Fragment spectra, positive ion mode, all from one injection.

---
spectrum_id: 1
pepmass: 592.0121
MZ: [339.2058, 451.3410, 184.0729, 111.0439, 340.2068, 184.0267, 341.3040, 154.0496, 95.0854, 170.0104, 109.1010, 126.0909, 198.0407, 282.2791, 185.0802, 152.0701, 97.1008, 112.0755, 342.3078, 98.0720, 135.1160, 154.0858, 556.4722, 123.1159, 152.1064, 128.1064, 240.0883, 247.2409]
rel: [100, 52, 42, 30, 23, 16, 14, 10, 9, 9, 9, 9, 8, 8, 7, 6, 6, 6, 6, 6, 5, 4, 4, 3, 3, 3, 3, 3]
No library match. No confident formula. By mass alone: 109.1010 C8H13+, 97.1008 C7H13+, 95.0854 C7H11+. RT = 24.2 min

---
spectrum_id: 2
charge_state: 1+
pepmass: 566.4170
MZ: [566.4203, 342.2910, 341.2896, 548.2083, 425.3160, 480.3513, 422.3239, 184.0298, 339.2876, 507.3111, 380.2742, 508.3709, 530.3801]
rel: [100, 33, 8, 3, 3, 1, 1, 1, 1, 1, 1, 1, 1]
Tentatively the lipid PE O-24:0 (C29H60NO7P, [M+H]+). This scan alone may not settle the call. (p = 0.69). RT = 19.5 min

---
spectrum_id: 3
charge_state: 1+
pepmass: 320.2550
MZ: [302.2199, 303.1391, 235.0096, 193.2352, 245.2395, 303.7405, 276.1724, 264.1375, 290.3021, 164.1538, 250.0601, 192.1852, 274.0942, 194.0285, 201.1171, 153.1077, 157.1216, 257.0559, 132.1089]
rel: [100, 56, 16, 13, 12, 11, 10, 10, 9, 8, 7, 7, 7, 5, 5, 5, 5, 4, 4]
Composition C18H35NNaO2+; not identified further. This ion alone may not settle the call. RT = 12.1 min

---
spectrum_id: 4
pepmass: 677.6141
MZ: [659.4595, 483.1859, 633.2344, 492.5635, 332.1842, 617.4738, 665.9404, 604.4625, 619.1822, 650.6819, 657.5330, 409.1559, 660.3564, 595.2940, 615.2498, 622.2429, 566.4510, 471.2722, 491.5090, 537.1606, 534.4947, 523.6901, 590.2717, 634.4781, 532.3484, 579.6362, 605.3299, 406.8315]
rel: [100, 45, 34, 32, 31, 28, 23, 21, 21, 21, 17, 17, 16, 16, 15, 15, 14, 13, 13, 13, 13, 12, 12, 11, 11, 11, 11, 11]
Composition C40H82N2NaO4+; not identified further. This ion alone may not settle the call. RT = 27.5 min

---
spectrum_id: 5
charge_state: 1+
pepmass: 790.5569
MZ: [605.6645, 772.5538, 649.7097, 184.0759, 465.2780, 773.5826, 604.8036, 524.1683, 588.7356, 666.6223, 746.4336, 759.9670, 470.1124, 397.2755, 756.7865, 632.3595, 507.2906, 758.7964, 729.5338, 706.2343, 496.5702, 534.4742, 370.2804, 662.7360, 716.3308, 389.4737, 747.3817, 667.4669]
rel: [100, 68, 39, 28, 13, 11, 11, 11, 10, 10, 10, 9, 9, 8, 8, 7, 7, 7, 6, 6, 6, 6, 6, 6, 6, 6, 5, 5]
Tentative composition C42H81NO10P+. RT = 30.5 min

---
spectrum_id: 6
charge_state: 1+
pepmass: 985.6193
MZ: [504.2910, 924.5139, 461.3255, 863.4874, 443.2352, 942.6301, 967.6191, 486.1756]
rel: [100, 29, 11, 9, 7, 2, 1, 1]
Composition C46H96N2NaO14P2+; not identified further. This scan alone may not settle the call. (p = 0.95). RT = 23.5 min

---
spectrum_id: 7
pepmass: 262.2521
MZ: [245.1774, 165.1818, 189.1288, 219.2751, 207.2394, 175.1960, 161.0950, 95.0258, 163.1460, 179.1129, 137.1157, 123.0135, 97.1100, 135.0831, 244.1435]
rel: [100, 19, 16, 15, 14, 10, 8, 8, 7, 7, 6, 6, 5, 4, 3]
Tentative composition C18H32N+. This ion alone may not settle the call. Some main peaks are unassigned, so the spectrum may be mixed. RT = 20.6 min

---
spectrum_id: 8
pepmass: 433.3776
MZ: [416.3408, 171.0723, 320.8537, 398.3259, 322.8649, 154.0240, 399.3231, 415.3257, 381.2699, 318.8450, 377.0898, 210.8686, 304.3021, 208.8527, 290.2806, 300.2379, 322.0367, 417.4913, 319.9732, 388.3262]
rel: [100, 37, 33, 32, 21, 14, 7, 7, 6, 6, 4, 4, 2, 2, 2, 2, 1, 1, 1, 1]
Tentative composition C27H49N2O2+. This scan alone may not settle the call. RT = 19.4 min

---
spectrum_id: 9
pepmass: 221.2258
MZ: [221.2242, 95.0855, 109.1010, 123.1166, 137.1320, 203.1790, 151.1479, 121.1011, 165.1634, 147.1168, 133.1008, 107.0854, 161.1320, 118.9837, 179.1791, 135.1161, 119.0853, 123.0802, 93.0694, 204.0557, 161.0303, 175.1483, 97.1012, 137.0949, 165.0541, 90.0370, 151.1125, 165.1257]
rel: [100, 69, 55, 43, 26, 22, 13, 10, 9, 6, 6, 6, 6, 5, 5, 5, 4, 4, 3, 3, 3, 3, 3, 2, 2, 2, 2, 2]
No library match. Formula candidates: C16H29+ (score 0.81, explains 71%). Assuming C16H29+: main product ions: 179.1791 C13H23+, 165.1634 C12H21+, 151.1479 C11H19+, 137.1320 C10H17+, 135.1161 C10H15+, 123.1166 C9H15+, 121.1011 C9H13+, 109.1010 C8H13+, 107.0854 C8H11+, 95.0855 C7H11+, 93.0694 C7H9+. Losses from the precursor: C4H8 to 165.1634. RT = 21.0 min

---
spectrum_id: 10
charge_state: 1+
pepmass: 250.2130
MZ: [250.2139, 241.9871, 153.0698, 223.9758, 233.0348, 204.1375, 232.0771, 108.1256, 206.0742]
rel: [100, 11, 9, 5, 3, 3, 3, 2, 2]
Tentative composition C14H29NNaO+. This ion alone may not settle the call. RT = 18.0 min

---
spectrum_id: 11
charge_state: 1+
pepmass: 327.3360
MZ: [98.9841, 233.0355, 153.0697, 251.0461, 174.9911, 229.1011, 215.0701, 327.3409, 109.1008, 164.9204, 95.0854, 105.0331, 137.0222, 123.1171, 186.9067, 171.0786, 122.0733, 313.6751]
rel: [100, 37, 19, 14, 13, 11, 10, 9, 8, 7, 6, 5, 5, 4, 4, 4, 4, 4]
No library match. No confident formula. By mass alone: 109.1008 C8H13+, 95.0854 C7H11+. RT = 30.0 min

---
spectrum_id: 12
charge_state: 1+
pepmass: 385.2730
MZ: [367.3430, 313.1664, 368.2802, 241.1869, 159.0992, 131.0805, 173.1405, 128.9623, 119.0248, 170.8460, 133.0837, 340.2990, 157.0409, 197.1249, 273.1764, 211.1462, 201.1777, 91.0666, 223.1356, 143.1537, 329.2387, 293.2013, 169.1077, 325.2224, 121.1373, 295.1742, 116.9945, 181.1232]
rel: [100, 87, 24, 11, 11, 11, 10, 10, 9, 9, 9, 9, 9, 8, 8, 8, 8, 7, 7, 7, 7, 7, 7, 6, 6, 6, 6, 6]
Composition C25H37O3+; not identified further. This scan alone may not settle the call. Some main peaks are unassigned, so the spectrum may be mixed. RT = 11.7 min

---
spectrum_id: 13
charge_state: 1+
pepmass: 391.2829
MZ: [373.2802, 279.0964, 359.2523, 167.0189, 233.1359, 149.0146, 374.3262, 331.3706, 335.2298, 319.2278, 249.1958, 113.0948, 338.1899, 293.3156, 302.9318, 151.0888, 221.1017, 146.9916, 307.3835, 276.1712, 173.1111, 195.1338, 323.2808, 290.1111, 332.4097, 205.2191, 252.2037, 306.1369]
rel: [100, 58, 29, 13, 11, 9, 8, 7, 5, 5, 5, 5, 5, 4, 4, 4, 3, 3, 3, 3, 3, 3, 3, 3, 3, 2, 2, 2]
Tentative composition C24H39O4+. Some main peaks are unassigned, so the spectrum may be mixed. RT = 19.2 min

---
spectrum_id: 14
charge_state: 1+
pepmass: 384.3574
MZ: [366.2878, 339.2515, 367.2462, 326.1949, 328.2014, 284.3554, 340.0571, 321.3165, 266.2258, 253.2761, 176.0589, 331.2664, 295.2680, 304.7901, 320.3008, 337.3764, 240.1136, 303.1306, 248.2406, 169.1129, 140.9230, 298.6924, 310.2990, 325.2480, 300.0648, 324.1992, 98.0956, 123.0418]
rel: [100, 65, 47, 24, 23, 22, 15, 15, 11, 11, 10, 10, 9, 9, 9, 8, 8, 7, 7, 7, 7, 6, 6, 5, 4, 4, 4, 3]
Tentative composition C22H46N3O2+. This scan alone may not settle the call. Some main peaks are unassigned, so the spectrum may be mixed. RT = 16.5 min

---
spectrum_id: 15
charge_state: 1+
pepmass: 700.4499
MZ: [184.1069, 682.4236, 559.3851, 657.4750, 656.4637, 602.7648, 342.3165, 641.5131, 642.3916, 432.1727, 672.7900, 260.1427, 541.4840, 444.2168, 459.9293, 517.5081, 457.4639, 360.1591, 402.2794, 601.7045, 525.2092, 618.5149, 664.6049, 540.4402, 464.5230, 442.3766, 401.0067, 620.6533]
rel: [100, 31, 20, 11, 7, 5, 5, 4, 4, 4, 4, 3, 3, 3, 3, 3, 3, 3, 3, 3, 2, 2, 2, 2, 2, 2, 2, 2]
Tentative composition C37H67NO9P+. This scan alone may not settle the call. RT = 23.1 min

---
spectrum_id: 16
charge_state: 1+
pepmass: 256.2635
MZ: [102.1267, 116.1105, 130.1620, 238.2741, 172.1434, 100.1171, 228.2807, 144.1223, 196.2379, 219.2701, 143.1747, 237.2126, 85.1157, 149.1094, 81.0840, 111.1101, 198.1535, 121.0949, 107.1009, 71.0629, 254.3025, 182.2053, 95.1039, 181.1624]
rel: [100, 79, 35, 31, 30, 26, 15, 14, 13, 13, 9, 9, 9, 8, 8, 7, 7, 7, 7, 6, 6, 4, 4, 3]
Tentative composition C16H34NO+. This scan alone may not settle the call. RT = 22.8 min

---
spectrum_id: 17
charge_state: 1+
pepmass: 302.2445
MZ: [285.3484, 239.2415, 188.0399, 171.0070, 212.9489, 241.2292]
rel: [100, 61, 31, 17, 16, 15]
Composition C18H33NNaO+; not identified further. This ion alone may not settle the call. RT = 22.5 min

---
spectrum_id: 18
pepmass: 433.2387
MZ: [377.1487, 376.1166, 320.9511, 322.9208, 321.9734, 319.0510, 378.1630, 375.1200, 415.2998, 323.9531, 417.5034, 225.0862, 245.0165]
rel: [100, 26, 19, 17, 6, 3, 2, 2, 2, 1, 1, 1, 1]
Tentative composition C28H34ClN2+. Some main peaks are unassigned, so the spectrum may be mixed. RT = 14.0 min

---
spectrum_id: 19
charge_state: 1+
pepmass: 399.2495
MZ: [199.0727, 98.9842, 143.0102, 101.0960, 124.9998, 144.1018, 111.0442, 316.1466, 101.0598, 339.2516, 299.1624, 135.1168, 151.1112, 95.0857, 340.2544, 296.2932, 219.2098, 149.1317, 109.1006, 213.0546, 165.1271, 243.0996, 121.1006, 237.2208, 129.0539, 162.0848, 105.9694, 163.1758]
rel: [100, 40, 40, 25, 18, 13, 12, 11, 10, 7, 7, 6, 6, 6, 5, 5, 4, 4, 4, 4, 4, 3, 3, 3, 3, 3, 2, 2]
[M+H]+ of C18H39O7P; best candidate, uncertain: Tri(butoxyethyl)phosphate, CCCCOCCOP(=O)(OCCOCCCC)OCCOCCCC. Likely class: Organic phosphoric acids and derivatives. (p = 0.52). RT = 13.5 min.
Chance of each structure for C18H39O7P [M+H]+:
Tri(butoxyethyl)phosphate, CCCCOCCOP(=O)(OCCOCCCC)OCCOCCCC (0.52)
none of these (0.48)
Fragment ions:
299.1624 C12H28O6P+
219.2098 C16H27+
199.0727 C6H16O5P+
165.1271 C11H17O+
151.1112 C10H15O+
149.1317 C11H17+
143.0102 C2H8O5P+
135.1168 C10H15+
124.9998 C2H6O4P+
111.0442 C6H7O2+
109.1006 C8H13+
101.0960 C6H13O+
101.0598 C5H9O2+
98.9842 H4O4P+
95.0857 C7H11+

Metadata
Source: Mus musculus
MS platform: LTQ Orbitrap Velos
Study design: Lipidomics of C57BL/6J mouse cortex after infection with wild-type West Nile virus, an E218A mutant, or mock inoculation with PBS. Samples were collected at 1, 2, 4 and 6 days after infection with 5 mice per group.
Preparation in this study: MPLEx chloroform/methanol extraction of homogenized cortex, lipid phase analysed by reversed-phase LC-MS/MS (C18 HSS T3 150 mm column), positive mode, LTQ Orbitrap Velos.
This injection: method: LC-MS/MS lipidomics, positive mode, C18 150 mm; time: 2 days; extract: MPLEx chloroform/methanol, lipid phase; strain: C57BL/6J; material: brain cortex; treatment: West Nile virus E218A mutant
Study: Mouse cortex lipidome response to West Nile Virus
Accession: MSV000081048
